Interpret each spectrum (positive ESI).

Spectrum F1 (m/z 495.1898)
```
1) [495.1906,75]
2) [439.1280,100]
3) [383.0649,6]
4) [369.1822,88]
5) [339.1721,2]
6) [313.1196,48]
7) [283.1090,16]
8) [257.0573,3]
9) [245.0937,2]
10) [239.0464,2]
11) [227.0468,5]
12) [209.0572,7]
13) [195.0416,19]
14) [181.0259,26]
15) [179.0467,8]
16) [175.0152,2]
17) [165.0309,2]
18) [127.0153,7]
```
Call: Candidate ion formulas, none certain: C21H37O9P2+ (100% of fragment height). If right, neutral C21H36O9P2, [M+H]+. If C21H37O9P2+: fragments: 439.1280 C17H29O9P2+, 383.0649 C13H21O9P2+, 369.1822 C19H30O5P+, 313.1196 C15H22O5P+, 283.1090 C14H20O4P+, 227.0468 C10H12O4P+, 209.0572 C7H14O5P+, 195.0416 C6H12O5P+, 181.0259 C5H10O5P+, 179.0467 C6H12O4P+, 127.0153 C2H8O4P+. Losses from the precursor: C4H8 to 439.1280. RT = 4.3 min

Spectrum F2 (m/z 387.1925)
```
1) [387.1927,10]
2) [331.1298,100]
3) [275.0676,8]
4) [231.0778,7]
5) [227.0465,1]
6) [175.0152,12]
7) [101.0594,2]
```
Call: Candidate ion formulas, none certain: C19H32O6P+ (100% of fragment height). Losses from the precursor: C4H8 to 331.1298. RT = 4.4 min

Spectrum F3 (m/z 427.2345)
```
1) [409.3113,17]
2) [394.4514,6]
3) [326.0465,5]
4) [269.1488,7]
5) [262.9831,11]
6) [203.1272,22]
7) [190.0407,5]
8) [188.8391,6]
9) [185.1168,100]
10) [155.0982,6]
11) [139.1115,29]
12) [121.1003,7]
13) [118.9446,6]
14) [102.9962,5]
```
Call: Fragments with one fitting formula: 139.1115 C9H15O+, 121.1003 C9H13+. RT = 4.7 min

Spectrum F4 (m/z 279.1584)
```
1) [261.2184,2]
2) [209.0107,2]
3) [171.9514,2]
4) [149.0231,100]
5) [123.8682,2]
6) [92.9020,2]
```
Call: Likely formula C16H22O4 ([M+H]+, ion C16H23O4+). Class: Benzene and substituted derivatives. RT = 4.5 min.
Annotated peaks: 149.0231 C8H5O3+
Possible structures for C16H22O4 [M+H]+ (probability): Dibutyl phthalate, CCCCOC(=O)c1ccccc1C(=O)OCCCC 29%; Diisobutyl phthalate, CC(C)COC(=O)c1ccccc1C(=O)OCC(C)C 8%; Octyl hydrogen phthalate, CCCCCCCCOC(=O)c1ccccc1C(=O)O 6%; none of these 57%

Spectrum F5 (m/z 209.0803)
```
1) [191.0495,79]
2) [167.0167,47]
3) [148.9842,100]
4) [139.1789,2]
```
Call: Best ion formula, uncertain: C11H13O4+. A better scan would help confirm this. Some main peaks are unassigned, so the spectrum may be mixed. RT = 4.8 min

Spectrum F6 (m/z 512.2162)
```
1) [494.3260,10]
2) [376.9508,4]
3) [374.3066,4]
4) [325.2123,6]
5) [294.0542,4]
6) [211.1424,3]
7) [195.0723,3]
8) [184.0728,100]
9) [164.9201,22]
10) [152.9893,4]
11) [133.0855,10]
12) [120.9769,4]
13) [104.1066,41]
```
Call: Fragments with one fitting formula: 133.0855 C6H13O3+, 104.1066 C5H14NO+. Often a marker: 104.1066 (choline); isomers are possible. RT = 4.6 min

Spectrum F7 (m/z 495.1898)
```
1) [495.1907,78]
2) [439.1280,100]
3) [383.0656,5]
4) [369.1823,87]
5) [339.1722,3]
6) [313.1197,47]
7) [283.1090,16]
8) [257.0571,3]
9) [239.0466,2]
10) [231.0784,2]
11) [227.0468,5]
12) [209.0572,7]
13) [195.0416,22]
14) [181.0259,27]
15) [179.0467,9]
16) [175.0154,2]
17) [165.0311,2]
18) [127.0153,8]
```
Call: Candidate ion formulas, none certain: C21H37O9P2+ (100% of fragment height). If right, neutral C21H36O9P2, [M+H]+. If C21H37O9P2+: main product ions: 439.1280 C17H29O9P2+, 383.0656 C13H21O9P2+, 369.1823 C19H30O5P+, 313.1197 C15H22O5P+, 283.1090 C14H20O4P+, 227.0468 C10H12O4P+, 209.0572 C7H14O5P+, 195.0416 C6H12O5P+, 181.0259 C5H10O5P+, 179.0467 C6H12O4P+, 127.0153 C2H8O4P+. Losses from the precursor: C4H8 to 439.1280. RT = 4.5 min

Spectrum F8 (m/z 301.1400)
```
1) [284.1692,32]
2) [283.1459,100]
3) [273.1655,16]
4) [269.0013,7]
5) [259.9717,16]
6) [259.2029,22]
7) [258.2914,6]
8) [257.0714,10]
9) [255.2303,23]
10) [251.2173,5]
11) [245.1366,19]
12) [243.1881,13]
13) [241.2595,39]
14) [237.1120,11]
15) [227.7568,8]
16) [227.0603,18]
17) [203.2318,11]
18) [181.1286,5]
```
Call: Composition C16H22NaO4+; not identified further. Another ion of the same compound would help confirm this. RT = 4.6 min

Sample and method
Organism: Homo sapiens
Instrument: LTQ Velos ETD
Study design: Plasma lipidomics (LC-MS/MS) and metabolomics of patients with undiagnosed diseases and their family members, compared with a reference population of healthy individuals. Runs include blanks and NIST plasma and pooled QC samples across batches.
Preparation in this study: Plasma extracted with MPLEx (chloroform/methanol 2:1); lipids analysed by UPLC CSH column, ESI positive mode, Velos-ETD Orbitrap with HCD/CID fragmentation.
Material: blood plasma
Method: LC-MS/MS lipidomics, positive mode
Clinical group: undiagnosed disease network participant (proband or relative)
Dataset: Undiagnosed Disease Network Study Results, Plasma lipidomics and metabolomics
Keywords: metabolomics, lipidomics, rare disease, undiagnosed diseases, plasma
